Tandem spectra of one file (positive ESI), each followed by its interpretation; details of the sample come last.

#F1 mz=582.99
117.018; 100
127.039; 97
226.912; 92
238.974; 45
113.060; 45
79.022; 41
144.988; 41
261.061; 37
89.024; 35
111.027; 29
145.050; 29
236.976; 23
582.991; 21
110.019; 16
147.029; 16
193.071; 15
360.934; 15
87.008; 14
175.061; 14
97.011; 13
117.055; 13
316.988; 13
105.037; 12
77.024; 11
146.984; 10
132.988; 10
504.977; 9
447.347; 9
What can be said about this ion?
Small ions: 117.055 C5H9O3+, 89.024 C3H5O3+, 87.008 C3H3O3+, 77.024 C2H5O3+. Elutes at 6.3 min.

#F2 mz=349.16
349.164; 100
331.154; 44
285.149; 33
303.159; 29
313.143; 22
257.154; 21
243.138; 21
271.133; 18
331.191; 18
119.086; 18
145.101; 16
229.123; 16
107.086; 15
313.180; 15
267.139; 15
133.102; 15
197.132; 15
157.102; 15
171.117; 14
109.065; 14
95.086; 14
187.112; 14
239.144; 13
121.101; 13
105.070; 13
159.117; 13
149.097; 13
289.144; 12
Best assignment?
Likely calcium adduct ion: CaC14H31NO4S+. Elutes at 6.2 min.

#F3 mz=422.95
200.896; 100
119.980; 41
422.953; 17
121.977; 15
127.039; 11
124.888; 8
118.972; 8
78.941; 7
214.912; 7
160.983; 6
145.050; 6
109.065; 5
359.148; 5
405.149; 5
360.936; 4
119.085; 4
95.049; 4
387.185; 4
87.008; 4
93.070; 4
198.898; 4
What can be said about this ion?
Likely inorganic or metal-containing ion. Elutes at 6.2 min.

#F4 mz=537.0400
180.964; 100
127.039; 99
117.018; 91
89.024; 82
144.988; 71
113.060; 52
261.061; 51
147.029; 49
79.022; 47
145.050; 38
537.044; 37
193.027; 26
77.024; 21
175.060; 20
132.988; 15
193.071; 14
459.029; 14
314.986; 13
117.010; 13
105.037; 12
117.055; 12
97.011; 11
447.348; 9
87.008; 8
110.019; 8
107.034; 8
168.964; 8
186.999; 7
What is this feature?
Small ions: 117.055 C5H9O3+, 89.024 C3H5O3+, 87.008 C3H3O3+, 77.024 C2H5O3+. Elutes at 6.2 min.

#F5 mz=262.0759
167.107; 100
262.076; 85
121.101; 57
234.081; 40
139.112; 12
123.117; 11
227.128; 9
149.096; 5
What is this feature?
Likely metal adduct ion. Elutes at 6.2 min.

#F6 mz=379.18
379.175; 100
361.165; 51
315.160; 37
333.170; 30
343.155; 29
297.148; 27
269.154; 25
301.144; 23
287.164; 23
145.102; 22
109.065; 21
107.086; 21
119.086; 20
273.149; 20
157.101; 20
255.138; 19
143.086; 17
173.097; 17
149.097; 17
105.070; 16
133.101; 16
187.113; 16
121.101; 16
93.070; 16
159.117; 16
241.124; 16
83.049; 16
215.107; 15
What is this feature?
Likely calcium adduct ion: CaC16H34NO4Cl+. Elutes at 6.3 min.

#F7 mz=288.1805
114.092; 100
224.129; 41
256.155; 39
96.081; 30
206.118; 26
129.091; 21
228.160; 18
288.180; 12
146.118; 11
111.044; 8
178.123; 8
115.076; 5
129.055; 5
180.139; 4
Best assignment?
Small ions: 96.081 C6H10N+. Elutes at 6.1 min.

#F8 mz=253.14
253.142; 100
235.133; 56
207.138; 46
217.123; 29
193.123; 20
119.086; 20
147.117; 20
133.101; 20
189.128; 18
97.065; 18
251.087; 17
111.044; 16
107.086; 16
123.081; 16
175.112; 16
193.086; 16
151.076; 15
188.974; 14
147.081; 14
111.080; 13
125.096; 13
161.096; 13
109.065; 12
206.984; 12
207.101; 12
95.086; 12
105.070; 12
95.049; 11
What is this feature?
Small ions: 95.086 C7H11+. Elutes at 6.1 min.

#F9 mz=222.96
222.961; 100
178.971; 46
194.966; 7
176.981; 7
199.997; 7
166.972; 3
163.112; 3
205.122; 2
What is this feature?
Likely inorganic or metal-containing ion. A better scan would help confirm this. Elutes at 6.1 min.

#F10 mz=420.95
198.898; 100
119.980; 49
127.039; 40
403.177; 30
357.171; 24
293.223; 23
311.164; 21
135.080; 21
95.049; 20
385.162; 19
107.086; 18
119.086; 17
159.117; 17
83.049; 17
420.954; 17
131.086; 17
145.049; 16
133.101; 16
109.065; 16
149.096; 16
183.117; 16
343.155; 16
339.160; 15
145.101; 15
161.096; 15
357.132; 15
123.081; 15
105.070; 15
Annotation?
Small ions: 159.117 C12H15+, 145.101 C11H13+, 133.101 C10H13+, 131.086 C10H11+, 127.039 C6H7O3+, 119.086 C9H11+, 107.086 C8H11+, 105.070 C8H9+, 83.049 C5H7O+. Elutes at 6.2 min.

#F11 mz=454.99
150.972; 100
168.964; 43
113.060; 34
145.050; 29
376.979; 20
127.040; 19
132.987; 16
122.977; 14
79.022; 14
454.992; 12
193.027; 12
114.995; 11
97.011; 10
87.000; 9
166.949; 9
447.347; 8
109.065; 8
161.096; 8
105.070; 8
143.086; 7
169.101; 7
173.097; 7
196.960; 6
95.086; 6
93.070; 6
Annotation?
Small ions: 169.101 C13H13+, 143.086 C11H11+, 127.040 C6H7O3+, 113.060 C6H9O2+, 109.065 C7H9O+, 105.070 C8H9+, 95.086 C7H11+, 93.070 C7H9+. Elutes at 6.2 min.

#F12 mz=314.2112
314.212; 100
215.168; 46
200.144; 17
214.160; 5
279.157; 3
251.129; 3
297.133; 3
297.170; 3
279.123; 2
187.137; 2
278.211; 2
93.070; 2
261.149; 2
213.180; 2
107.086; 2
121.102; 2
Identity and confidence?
Unknown. Elutes at 6.2 min.

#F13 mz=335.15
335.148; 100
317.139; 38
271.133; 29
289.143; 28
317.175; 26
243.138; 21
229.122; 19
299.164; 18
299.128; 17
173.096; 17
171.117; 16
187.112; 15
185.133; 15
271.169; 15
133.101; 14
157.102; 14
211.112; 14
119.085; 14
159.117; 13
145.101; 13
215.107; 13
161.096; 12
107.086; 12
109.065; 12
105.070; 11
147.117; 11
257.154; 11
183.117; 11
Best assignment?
Small ions: 171.117 C13H15+, 159.117 C12H15+, 157.102 C12H13+, 147.117 C11H15+, 145.101 C11H13+, 133.101 C10H13+, 119.085 C9H11+, 107.086 C8H11+, 105.070 C8H9+. Elutes at 6.0 min.

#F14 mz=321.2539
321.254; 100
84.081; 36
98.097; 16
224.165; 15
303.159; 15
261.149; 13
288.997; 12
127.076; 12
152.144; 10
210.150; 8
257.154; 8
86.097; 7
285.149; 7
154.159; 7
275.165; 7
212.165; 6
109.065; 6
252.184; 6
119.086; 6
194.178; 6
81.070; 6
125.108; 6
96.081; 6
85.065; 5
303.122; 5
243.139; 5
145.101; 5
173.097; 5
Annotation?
Small ions: 154.159 C10H20N+, 152.144 C10H18N+, 145.101 C11H13+, 125.108 C7H13N2+, 119.086 C9H11+, 98.097 C6H12N+, 96.081 C6H10N+, 86.097 C5H12N+, 84.081 C5H10N+, 81.070 C6H9+. Elutes at 6.2 min.

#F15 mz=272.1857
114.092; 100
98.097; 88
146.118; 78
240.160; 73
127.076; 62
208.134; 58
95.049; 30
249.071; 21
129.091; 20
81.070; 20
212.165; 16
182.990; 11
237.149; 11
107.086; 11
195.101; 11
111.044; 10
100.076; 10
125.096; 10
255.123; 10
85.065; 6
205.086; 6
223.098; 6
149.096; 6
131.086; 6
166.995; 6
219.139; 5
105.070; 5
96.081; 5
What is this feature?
Small ions: 129.091 C7H13O2+, 107.086 C8H11+, 98.097 C6H12N+, 96.081 C6H10N+, 85.065 C5H9O+, 81.070 C6H9+. Elutes at 6.2 min.

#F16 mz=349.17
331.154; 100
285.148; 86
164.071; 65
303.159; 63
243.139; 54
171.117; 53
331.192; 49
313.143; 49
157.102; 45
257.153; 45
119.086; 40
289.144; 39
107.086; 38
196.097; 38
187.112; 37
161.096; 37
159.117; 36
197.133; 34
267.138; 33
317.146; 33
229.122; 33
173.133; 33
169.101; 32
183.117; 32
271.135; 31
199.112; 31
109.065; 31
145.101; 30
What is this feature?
Likely calcium adduct ion: CaC15H32NO3Cl+. Elutes at 6.0 min.

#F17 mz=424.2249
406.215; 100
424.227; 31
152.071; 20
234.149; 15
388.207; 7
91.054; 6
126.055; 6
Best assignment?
Small ions: 91.054 C7H7+. Elutes at 6.2 min.

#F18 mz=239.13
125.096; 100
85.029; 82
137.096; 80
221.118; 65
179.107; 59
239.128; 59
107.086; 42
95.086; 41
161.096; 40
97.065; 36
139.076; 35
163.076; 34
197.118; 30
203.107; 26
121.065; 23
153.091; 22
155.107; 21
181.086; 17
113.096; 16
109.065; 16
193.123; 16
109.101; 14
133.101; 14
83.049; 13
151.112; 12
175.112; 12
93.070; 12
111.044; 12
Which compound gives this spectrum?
Small ions: 133.101 C10H13+, 109.101 C8H13+, 107.086 C8H11+, 95.086 C7H11+, 93.070 C7H9+, 85.029 C4H5O2+, 83.049 C5H7O+. Elutes at 6.3 min.

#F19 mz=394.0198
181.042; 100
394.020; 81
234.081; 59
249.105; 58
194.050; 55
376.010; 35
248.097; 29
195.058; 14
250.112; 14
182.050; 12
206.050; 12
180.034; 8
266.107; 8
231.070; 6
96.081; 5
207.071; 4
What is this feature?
Small ions: 96.081 C6H10N+. Elutes at 6.1 min.

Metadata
Organism listed for the study: Pseudonitzschia
Instrument: Q-Exactive
Material: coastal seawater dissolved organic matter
Extract: unfiltered
Setting: coastal seawater site
Study: Pseudonitzschia Metabolomes
Keywords: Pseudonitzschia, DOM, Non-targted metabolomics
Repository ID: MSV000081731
